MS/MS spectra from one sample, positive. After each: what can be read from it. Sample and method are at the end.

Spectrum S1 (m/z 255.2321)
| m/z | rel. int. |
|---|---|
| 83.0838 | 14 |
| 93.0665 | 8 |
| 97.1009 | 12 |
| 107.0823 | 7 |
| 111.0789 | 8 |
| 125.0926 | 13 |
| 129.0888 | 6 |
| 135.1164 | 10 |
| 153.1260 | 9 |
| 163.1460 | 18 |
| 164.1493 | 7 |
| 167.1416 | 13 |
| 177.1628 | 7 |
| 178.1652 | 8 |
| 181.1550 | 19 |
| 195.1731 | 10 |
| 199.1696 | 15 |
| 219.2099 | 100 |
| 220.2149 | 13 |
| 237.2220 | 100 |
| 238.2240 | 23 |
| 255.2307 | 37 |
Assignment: Composition C16H31O2+; not identified further. Retention 281 s.

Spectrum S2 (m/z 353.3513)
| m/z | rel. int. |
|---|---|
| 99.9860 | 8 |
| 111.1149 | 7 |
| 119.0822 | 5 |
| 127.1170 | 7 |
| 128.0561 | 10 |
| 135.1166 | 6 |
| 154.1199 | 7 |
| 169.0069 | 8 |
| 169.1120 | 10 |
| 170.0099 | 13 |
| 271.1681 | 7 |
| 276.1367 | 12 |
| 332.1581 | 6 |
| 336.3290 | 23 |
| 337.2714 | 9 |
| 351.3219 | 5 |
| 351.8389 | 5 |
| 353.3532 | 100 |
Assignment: Best ion formula, uncertain: C22H45N2O+. This scan alone may not settle the call. Retention 296 s.

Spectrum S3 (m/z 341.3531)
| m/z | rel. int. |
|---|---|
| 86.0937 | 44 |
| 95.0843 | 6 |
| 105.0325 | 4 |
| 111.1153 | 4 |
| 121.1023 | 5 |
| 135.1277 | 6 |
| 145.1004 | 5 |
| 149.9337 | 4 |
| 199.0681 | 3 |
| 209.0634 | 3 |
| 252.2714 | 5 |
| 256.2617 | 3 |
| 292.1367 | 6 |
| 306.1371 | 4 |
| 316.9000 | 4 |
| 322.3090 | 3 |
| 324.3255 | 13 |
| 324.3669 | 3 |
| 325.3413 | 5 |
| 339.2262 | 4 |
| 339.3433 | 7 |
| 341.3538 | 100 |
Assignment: Neutral losses: NH3 to 324.3255. By mass alone: 111.1153 C8H15+. Retention 292 s.

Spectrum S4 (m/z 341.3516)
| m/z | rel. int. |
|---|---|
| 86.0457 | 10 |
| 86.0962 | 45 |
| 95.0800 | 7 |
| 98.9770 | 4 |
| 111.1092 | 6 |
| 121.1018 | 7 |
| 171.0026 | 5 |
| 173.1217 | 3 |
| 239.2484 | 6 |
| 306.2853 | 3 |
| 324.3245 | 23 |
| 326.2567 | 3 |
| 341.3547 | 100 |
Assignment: Neutral losses: NH3 to 324.3245. Candidate ion formulas, none certain: C21H45N2O+ (40% of fragment height). Top candidate: [M+H]+ of C21H44N2O. Assuming C21H45N2O+: main product ions: 324.3245 C21H42NO+, 239.2484 C15H31N2+, 86.0962 C5H12N+. Retention 290 s.

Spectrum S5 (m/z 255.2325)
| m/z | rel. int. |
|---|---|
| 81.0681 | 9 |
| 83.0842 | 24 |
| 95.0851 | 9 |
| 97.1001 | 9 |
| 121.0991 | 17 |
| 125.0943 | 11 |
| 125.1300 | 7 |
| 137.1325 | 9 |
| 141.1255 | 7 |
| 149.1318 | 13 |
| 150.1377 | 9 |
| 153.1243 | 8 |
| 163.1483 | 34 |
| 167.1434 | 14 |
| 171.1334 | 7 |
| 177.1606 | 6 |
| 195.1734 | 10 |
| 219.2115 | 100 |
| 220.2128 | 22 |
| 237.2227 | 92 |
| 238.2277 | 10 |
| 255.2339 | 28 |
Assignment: Composition C16H31O2+; not identified further. This scan alone may not settle the call. Retention 282 s.

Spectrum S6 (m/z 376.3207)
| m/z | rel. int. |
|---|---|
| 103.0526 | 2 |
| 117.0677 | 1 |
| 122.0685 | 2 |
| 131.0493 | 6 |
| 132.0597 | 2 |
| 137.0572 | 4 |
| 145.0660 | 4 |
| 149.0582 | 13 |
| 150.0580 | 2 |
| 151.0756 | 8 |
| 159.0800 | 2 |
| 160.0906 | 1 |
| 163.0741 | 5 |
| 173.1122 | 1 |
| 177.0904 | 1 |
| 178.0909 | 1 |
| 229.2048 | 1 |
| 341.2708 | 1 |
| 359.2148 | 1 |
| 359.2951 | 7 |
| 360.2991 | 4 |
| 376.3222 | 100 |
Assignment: By mass alone: 151.0756 C9H11O2+. Retention 290 s.

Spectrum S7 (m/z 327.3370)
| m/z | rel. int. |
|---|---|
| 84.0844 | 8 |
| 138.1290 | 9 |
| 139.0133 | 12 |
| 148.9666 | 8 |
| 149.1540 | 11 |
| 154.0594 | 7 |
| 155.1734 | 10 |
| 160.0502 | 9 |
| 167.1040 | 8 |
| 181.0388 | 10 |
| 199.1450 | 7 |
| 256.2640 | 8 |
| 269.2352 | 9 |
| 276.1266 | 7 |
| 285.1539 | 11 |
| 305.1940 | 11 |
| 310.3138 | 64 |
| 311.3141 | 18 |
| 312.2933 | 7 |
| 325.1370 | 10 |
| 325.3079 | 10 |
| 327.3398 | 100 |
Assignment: Unknown. Retention 284 s.

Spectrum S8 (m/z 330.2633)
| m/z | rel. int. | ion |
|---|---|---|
| 76.0382 | 100 | C2H6NO2+ |
| 83.0818 | 8 |  |
| 91.0535 | 5 | C7H7+ |
| 97.1022 | 5 |  |
| 109.0999 | 6 | C8H13+ |
| 110.1038 | 5 |  |
| 111.1151 | 4 | C8H15+ |
| 121.0993 | 10 | C9H13+ |
| 123.1152 | 7 | C9H15+ |
| 135.1184 | 6 |  |
| 137.1343 | 14 |  |
| 159.1174 | 5 |  |
| 219.2006 | 6 |  |
| 220.2106 | 7 |  |
| 222.0073 | 5 |  |
| 231.0974 | 6 |  |
| 237.2225 | 25 |  |
| 238.2264 | 6 |  |
| 266.2504 | 8 |  |
| 310.1625 | 5 |  |
| 312.2536 | 87 | C18H34NO3+ (H2O lost) |
| 313.2610 | 19 |  |
Assignment: [M+H]+ of C18H35NO4; probably 3-hydroxyhexadecanoyl glycine, CCCCCCCCCCCCCC(O)CC(=O)NCC(=O)O or a near isomer. (p = 0.78). Retention 299 s.
Ranked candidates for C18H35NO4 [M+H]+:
- 3-hydroxyhexadecanoyl glycine, CCCCCCCCCCCCCC(O)CC(=O)NCC(=O)O (78%)
- something else (22%)

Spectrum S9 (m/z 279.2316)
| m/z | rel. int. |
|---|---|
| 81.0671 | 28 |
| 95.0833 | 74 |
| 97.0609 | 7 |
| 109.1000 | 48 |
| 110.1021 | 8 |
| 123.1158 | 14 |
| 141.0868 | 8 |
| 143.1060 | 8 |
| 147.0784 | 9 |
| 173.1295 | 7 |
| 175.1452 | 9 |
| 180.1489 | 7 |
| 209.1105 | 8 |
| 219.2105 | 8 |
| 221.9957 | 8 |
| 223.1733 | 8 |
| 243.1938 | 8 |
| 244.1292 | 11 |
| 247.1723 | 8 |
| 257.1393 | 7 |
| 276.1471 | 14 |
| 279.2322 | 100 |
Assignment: Composition C18H31O2+; not identified further. Retention 279 s.

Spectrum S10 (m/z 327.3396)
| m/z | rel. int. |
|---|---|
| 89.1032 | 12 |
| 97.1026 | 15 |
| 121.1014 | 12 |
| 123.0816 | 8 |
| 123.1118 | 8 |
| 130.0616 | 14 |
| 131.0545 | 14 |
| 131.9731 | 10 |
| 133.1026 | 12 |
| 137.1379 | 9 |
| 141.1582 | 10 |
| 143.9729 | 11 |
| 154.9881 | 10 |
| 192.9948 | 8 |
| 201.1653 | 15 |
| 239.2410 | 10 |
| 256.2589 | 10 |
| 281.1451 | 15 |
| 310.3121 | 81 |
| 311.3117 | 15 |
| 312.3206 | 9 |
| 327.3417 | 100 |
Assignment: Neutral losses: NH3 to 310.3121. By mass alone: 121.1014 C9H13+. Retention 283 s.

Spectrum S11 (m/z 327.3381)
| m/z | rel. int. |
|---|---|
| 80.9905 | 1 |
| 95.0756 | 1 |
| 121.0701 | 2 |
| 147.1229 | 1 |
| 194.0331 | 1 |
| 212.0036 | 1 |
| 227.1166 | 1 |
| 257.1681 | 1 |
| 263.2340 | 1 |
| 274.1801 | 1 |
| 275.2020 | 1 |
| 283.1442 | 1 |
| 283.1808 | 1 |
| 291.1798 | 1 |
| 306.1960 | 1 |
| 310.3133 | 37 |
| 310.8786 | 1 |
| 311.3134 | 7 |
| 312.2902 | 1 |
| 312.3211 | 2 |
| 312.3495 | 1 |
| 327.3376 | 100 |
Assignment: Best ion formula, uncertain: C20H43N2O+. Retention 284 s.

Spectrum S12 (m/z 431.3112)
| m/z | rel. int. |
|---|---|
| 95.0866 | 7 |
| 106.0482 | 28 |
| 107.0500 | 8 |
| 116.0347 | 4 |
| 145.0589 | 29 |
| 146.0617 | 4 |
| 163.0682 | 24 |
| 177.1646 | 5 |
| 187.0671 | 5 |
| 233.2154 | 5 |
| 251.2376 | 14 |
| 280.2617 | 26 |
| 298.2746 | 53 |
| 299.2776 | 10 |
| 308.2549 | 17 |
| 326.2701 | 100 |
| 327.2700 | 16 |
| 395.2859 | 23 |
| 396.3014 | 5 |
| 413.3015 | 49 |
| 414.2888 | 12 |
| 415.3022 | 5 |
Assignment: Best ion formula, uncertain: C27H43O4+. This scan alone may not settle the call. Some main peaks are unassigned, so the spectrum may be mixed. Retention 286 s.

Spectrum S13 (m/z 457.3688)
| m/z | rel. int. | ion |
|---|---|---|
| 95.0837 | 33 | C7H11+ |
| 107.0847 | 19 | C8H11+ |
| 109.0992 | 21 |  |
| 111.0799 | 23 | C7H11O+ |
| 121.0991 | 18 |  |
| 133.0991 | 20 | C10H13+ |
| 135.1147 | 29 |  |
| 149.1322 | 17 | C11H17+ |
| 163.1476 | 20 | C12H19+ |
| 175.1468 | 19 | C13H19+ |
| 189.1623 | 23 | C14H21+ |
| 193.1594 | 36 |  |
| 201.1629 | 19 | C15H21+ |
| 203.1785 | 17 | C15H23+ |
| 207.1735 | 21 | C14H23O+ |
| 219.1761 | 30 |  |
| 233.1879 | 17 | C16H25O+ |
| 263.2000 | 33 | C17H27O2+ |
| 421.3493 | 52 |  |
| 439.3593 | 75 |  |
| 440.3634 | 21 |  |
| 457.3668 | 100 | C30H49O3+ (precursor) |
Assignment: Ion C30H49O3+, likely [M+H]+ of C30H48O3; structure open. (p = 0.87). Retention 283 s.

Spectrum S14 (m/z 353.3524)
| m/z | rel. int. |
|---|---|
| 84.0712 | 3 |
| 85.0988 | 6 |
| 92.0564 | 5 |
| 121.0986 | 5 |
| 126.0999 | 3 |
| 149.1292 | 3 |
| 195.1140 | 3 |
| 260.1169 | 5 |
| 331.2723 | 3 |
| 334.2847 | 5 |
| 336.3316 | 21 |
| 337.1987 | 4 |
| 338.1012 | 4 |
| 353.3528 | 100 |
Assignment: Best ion formula, uncertain: C22H45N2O+. This scan alone may not settle the call. Retention 295 s.

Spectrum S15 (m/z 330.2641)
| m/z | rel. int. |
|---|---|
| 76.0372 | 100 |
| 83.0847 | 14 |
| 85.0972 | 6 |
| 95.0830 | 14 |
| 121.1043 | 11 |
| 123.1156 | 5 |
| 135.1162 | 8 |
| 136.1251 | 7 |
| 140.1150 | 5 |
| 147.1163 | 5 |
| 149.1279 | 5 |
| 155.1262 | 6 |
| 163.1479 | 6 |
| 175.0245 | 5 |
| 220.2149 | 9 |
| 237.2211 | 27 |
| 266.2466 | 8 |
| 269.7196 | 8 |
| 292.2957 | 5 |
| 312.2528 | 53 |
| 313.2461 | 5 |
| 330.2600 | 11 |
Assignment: Composition C18H36NO4+; not identified further. Some main peaks are unassigned, so the spectrum may be mixed. Retention 301 s.

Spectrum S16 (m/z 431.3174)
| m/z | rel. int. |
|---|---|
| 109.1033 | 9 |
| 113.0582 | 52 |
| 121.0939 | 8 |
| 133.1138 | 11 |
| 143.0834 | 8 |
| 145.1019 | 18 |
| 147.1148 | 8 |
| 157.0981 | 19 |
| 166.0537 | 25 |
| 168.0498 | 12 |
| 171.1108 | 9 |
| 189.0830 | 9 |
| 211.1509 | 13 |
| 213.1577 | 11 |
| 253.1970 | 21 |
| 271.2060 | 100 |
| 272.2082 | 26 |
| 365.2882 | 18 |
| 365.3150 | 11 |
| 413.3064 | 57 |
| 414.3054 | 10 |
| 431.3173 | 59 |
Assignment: Neutral losses: H2O to 413.3064. Retention 300 s.

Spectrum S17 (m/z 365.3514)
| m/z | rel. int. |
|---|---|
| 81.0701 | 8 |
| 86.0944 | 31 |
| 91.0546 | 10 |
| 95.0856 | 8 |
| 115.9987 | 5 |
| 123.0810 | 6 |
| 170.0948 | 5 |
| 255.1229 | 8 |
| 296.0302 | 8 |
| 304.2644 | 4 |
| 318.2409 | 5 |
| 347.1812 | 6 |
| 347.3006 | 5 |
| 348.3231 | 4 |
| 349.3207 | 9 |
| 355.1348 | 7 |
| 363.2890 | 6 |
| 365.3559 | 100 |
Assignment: Neutral losses: NH3 to 348.3231. By mass alone: 95.0856 C7H11+, 91.0546 C7H7+, 81.0701 C6H9+. Possible markers: 91.0546 (benzyl or tropylium). Retention 276 s.

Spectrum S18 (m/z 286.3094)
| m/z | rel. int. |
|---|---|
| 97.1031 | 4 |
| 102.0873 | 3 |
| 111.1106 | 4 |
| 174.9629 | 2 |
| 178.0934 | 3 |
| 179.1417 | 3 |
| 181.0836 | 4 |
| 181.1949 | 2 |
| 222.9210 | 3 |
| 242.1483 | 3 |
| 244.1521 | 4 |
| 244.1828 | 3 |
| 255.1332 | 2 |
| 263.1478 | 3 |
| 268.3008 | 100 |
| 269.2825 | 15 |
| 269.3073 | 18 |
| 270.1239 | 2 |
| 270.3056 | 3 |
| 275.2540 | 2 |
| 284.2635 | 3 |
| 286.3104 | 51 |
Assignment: Composition C18H40NO+; not identified further. This scan alone may not settle the call. Retention 298 s.

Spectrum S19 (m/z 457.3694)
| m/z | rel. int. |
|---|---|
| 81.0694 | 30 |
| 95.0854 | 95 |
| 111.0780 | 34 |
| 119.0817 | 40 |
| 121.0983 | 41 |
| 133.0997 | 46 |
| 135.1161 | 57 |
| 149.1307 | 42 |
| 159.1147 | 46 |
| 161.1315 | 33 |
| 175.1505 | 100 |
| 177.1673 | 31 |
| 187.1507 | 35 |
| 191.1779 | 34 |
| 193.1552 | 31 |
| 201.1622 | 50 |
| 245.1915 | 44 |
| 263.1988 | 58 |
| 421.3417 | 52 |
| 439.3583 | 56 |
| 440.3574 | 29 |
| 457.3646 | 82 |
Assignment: Best ion formula, uncertain: C30H49O3+. Retention 281 s.

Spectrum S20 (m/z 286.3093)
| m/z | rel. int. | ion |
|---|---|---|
| 83.0839 | 2 |  |
| 95.0891 | 3 |  |
| 97.1022 | 2 |  |
| 127.1502 | 2 |  |
| 130.9933 | 2 |  |
| 138.0296 | 4 |  |
| 149.1344 | 3 |  |
| 189.0582 | 2 |  |
| 204.0210 | 2 |  |
| 246.1221 | 2 |  |
| 251.0788 | 2 |  |
| 257.3138 | 2 |  |
| 263.9779 | 2 |  |
| 265.0305 | 2 |  |
| 265.2351 | 2 |  |
| 267.9882 | 2 |  |
| 268.2516 | 2 |  |
| 268.2987 | 100 | C18H38N+ (H2O lost) |
| 269.3002 | 15 |  |
| 271.2343 | 2 |  |
| 276.1592 | 3 |  |
| 286.3109 | 72 | C18H40NO+ (precursor) |
Assignment: A weak lead: SPB 18:0;O, C18H39NO, [M+H]+. This scan alone may not settle the call. (p = 0.66). Retention 297 s.

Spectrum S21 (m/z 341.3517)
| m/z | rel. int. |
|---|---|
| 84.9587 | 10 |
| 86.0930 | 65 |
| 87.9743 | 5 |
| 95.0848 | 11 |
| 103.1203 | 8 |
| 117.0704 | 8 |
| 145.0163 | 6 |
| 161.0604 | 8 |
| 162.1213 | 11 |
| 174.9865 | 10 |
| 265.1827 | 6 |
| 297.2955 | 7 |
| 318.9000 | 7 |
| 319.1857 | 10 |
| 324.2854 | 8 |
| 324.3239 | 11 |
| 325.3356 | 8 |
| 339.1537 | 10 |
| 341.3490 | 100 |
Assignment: Ion C21H45N2O+, likely [M+H]+ of C21H44N2O; structure open. Retention 293 s.

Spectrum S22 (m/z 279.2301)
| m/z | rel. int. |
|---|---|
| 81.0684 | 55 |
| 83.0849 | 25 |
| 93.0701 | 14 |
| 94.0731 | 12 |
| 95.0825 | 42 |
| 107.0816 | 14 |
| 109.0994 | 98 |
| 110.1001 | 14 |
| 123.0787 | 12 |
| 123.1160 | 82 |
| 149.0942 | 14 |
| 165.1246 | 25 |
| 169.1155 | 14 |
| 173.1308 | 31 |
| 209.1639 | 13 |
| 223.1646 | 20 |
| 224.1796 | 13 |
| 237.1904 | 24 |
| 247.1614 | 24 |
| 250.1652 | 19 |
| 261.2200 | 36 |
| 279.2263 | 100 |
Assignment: Candidate ion formulas, none certain: C18H31O2+ (44% of fragment height); C16H32NaO2+ (57% of fragment height). Assuming C18H31O2+: fragments: 261.2200 C18H29O+, 149.0942 C10H13O+, 123.1160 C9H15+, 123.0787 C8H11O+, 109.0994 C8H13+, 93.0701 C7H9+, 83.0849 C6H11+, 81.0684 C6H9+. Retention 278 s.

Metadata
Organism: Homo sapiens
Mass spectrometer: maXis
Run details: extract: methanol-water (1:1); material: feces; method: reverse phase C18, ESI positive, maXis II; clinical group: healthy
Study: twin study
